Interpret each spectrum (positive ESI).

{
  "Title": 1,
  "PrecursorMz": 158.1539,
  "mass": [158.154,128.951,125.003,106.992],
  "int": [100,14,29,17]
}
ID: Best ion formula, uncertain: C9H20NO+. A better scan would help confirm this.

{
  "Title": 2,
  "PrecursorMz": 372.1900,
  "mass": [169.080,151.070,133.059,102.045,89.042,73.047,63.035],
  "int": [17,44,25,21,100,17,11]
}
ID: Formula candidates: C21H27FN3S+, score 0.20.

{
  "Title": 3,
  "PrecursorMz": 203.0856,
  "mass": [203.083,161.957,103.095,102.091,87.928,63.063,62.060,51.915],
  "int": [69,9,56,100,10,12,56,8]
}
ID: Fragments with one fitting formula: 102.091 C5H12NO+, 62.060 C2H8NO+.

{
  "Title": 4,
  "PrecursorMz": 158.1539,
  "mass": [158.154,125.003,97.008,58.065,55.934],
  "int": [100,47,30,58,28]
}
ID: Best ion formula, uncertain: C9H20NO+. A better scan would help confirm this.

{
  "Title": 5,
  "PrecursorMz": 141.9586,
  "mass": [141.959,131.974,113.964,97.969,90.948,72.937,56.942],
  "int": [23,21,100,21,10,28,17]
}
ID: Reads as inorganic or metal-containing ion. Confidence 0.80.

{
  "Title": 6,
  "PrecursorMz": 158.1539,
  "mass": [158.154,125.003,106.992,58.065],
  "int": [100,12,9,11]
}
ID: Likely formula C9H19NO ([M+H]+, ion C9H20NO+).

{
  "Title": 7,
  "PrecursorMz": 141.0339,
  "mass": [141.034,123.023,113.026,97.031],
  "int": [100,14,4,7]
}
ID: Likely aluminium adduct ion: AlC2H10O5+. Confidence 0.57.

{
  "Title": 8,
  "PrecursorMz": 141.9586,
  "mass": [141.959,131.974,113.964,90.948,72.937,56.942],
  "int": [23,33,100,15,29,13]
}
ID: Reads as inorganic or metal-containing ion. Confidence 0.80.
